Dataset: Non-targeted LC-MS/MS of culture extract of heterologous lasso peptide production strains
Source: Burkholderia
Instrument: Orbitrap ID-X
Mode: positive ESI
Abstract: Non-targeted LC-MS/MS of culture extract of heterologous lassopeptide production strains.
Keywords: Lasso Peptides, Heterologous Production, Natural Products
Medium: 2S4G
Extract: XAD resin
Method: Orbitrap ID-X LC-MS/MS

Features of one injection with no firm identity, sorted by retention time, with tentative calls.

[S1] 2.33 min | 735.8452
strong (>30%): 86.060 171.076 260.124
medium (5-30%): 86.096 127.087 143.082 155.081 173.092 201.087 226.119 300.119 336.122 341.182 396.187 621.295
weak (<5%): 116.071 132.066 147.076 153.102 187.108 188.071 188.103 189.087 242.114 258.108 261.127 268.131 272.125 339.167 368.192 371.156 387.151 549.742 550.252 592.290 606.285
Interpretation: Fragments with one fitting formula: 173.092 C7H13N2O3+, 171.076 C7H11N2O3+, 143.082 C6H11N2O2+, 86.096 C5H12N+, 86.060 C4H8NO+. Formula: undetermined. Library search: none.

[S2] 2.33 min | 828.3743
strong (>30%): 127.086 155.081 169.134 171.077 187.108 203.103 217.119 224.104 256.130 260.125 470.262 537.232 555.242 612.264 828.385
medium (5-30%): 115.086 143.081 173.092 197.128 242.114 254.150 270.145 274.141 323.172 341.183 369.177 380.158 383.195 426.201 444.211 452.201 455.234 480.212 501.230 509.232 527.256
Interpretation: Fragments with one fitting formula: 173.092 C7H13N2O3+, 171.077 C7H11N2O3+, 169.134 C9H17N2O+, 143.081 C6H11N2O2+, 115.086 C5H11N2O+. Formula: undetermined. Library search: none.

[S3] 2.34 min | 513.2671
strong (>30%): 70.065 [C4H8N+] 86.060 [C4H8NO+] 127.086 155.081 173.092 [C7H13N2O3+] 189.087 [C7H13N2O4+] 212.103 [C9H14N3O3+] 297.193 [C14H25N4O3+] 343.162 [C14H23N4O6+]
medium (5-30%): 72.080 [C4H10N+] 86.096 [C5H12N+] 129.102 [C6H13N2O+] 143.081 [C6H11N2O2+] 143.118 [C7H15N2O+] 171.076 [C7H11N2O3+] 183.149 [C10H19N2O+] 187.108 [C8H15N2O3+] 195.149 [C11H19N2O+] 230.114 [C9H16N3O4+] 237.135 [C11H17N4O2+] 242.114 [C10H16N3O4+] 244.166 [C11H22N3O3+] 254.114 [C11H16N3O4+] 270.145 [C12H20N3O4+] 279.182 [C14H23N4O2+] 325.188 [C15H25N4O4+] 368.231 400.232
weak (<5%): 84.080 [C5H10N+] 115.086 [C5H11N2O+] 116.070 [C5H10NO2+] 212.140 255.145 268.130 [C12H18N3O4+] 271.177 [C12H23N4O3+] 280.166 [C14H22N3O3+]
Interpretation: Likely formula C22H36N6O8 ([M+H]+, ion C22H37N6O8+). This scan alone may not settle the call. (p = 0.72).
Chance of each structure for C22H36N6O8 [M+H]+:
  0.11 CC(C)C(NC(=O)C1CCCN1C(=O)CN)C(=O)NCC(=O)N1CCCC1C(=O)NC(CO)C(=O)O
  0.07 CC(NC(=O)C1CC(O)CN1C(=O)CNC(=O)C(NC(=O)C1CCCN1C(=O)CN)C(C)C)C(=O)O (in silico)
  0.82 something else

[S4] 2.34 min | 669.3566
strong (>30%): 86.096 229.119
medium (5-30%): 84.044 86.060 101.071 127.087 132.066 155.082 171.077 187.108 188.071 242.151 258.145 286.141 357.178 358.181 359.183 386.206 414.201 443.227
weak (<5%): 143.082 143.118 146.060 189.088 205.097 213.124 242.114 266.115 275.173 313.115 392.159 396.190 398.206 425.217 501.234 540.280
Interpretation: Fragments with one fitting formula: 171.077 C7H11N2O3+, 132.066 C5H10NO3+, 101.071 C4H9N2O+, 86.096 C5H12N+, 86.060 C4H8NO+, 84.044 C4H6NO+. Formula: undetermined. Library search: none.

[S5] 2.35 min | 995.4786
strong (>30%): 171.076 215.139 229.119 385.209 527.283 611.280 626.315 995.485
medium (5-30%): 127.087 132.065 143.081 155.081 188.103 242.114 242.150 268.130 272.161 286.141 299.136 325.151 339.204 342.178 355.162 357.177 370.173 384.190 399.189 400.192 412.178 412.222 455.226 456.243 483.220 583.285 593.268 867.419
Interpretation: Fragments with one fitting formula: 171.076 C7H11N2O3+, 143.081 C6H11N2O2+, 132.065 C5H10NO3+. Formula: undetermined. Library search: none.

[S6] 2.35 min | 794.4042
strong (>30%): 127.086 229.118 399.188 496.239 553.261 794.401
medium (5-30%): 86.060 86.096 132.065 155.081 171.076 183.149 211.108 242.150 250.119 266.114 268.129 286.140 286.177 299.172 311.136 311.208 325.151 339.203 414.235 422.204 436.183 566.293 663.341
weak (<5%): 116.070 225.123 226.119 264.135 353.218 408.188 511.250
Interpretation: Fragments with one fitting formula: 171.076 C7H11N2O3+, 132.065 C5H10NO3+, 86.096 C5H12N+, 86.060 C4H8NO+. Formula: undetermined. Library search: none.

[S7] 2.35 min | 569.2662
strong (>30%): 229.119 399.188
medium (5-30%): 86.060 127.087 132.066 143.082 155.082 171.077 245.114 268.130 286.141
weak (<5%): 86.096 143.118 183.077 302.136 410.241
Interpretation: Fragments with one fitting formula: 171.077 C7H11N2O3+, 143.082 C6H11N2O2+, 132.066 C5H10NO3+, 86.060 C4H8NO+. Formula candidates: C22H41N4O13+ (100% of fragment height). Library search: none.

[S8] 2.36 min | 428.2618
strong (>30%): 70.065 [C4H8N+] 169.134 [C9H17N2O+]
medium (5-30%): 72.081 [C4H10N+] 127.087 155.081 197.128 [C10H17N2O2+] 226.155 [C11H20N3O2+] 254.150 [C12H20N3O3+] 255.145 [C11H19N4O3+] 272.161 [C12H22N3O4+] 325.224 [C16H29N4O3+] 329.183 [C14H25N4O5+ (loss of C4H9N3)] 428.260 [precursor]
weak (<5%): 71.068 86.060 86.096 115.087 116.071 129.102 140.082 143.081 143.118 152.082 157.097 158.092 171.077 175.107 175.120 197.104 212.140 215.114 229.155 230.156 312.167 [C13H22N5O4+] 353.218 411.236
Interpretation: Ion formula probably C18H34N7O5+. Likely class: Polypeptides. (p = 0.83).
Chance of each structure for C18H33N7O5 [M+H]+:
  0.15 CC(C)C(NC(=O)C(CCCN=C(N)N)NC(=O)C1CCCN1C(=O)CN)C(=O)O
  0.85 something else

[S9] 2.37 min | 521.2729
strong (>30%): 70.065 [C4H8N+] 86.060 [C4H8NO+] 127.087 213.124 [C10H17N2O3+] 317.146 [C12H21N4O6+]
medium (5-30%): 116.071 [C5H10NO2+] 120.081 [C8H10N+] 143.082 [C6H11N2O2+] 155.082 171.077 [C7H11N2O3+] 177.102 [C10H13N2O+] 183.149 [C10H19N2O+] 189.087 [C7H13N2O4+] 228.098 [C9H14N3O4+] 234.124 [C12H16N3O2+] 252.135 [C12H18N3O3+] 309.156 [C14H21N4O4+] 367.198 [C17H27N4O5+] 406.209 [C19H28N5O5+] 521.271 [precursor]
weak (<5%): 72.081 86.096 90.055 115.050 139.087 147.077 167.082 184.153 204.098 [C7H14N3O4+] 212.103 [C9H14N3O3+] 224.140 242.114 246.109 270.145 [C12H20N3O4+] 281.161 464.250
Interpretation: [M+H]+ of C24H36N6O7; probably NCC(=O)N1CCCC1C(=O)N1CCCC1C(=O)NCC(=O)N1CCCC1C(=O)N1CCCC1C(=O)O or a near isomer. Likely class: Polypeptides. (p = 0.72).
Chance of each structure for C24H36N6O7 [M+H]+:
  0.72 NCC(=O)N1CCCC1C(=O)N1CCCC1C(=O)NCC(=O)N1CCCC1C(=O)N1CCCC1C(=O)O
  0.28 something else

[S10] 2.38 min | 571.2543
strong (>30%): 127.087 155.081 171.076 [C7H11N2O3+] 229.118 [C10H17N2O4+] 230.122 [C11H20NO2S+] 231.123 247.111 400.190 [C18H30N3O5S+] 401.192
medium (5-30%): 86.060 [C4H8NO+] 86.096 [C5H12N+] 132.065 [C5H10NO3+] 143.081 [C6H11N2O2+] 143.118 [C7H15N2O+] 172.080 250.119 [C12H16N3O3+] 268.129 [C12H18N3O4+] 269.131 286.139 [C12H20N3O5+] 304.133 325.150 [C14H21N4O5+] 399.187 417.180 [C17H29N4O6S+] 571.254 [precursor]
weak (<5%): 87.063 128.090 129.102 133.069 156.085 173.081 228.098 [C9H14N3O4+] 245.113 270.136 287.143 288.145 514.230
Interpretation: Likely formula C24H38N6O8S ([M+H]+, ion C24H39N6O8S+). This scan alone may not settle the call. (p = 0.72)

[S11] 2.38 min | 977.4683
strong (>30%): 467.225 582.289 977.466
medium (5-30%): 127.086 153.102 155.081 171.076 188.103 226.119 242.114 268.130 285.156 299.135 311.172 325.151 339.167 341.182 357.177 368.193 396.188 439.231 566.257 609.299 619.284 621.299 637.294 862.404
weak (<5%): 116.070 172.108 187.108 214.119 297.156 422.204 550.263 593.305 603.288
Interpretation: Fragments with one fitting formula: 172.108 C7H14N3O2+, 171.076 C7H11N2O3+, 116.070 C5H10NO2+. Formula: undetermined. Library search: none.

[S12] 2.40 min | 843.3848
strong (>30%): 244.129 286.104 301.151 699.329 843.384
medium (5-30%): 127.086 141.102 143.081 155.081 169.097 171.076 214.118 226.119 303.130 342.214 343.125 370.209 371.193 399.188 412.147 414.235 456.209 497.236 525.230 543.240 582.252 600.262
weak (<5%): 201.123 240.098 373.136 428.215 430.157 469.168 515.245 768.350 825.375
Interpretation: Fragments with one fitting formula: 171.076 C7H11N2O3+, 143.081 C6H11N2O2+, 141.102 C7H13N2O+. Formula: undetermined. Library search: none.

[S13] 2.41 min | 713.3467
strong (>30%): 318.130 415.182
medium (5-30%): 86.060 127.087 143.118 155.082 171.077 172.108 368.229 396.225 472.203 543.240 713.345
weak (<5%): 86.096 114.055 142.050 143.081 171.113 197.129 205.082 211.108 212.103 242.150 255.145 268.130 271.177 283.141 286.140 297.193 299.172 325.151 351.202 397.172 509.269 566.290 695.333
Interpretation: Fragments with one fitting formula: 172.108 C7H14N3O2+, 171.077 C7H11N2O3+, 143.118 C7H15N2O+, 86.060 C4H8NO+. Formula candidates: C30H49N8O12+ (100% of fragment height). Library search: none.

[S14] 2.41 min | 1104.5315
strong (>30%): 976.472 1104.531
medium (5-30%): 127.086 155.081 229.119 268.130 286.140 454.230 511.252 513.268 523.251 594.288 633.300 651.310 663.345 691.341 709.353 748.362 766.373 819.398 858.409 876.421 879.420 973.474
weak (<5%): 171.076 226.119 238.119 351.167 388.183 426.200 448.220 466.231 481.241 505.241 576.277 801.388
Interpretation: Fragments with one fitting formula: 171.076 C7H11N2O3+. Formula: undetermined. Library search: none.

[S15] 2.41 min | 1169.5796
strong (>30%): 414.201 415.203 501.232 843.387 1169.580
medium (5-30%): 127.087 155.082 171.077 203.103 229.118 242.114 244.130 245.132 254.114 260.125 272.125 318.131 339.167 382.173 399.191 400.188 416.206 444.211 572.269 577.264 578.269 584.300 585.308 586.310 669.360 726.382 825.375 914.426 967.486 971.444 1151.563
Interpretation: Fragments with one fitting formula: 171.077 C7H11N2O3+. Formula: undetermined. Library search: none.

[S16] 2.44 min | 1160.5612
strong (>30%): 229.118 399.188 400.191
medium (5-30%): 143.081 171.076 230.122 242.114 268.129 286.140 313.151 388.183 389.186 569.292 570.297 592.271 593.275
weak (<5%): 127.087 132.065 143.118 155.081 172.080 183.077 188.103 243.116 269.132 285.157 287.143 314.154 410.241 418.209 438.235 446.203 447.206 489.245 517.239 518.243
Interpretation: Fragments with one fitting formula: 171.076 C7H11N2O3+, 143.081 C6H11N2O2+. Formula: undetermined. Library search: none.
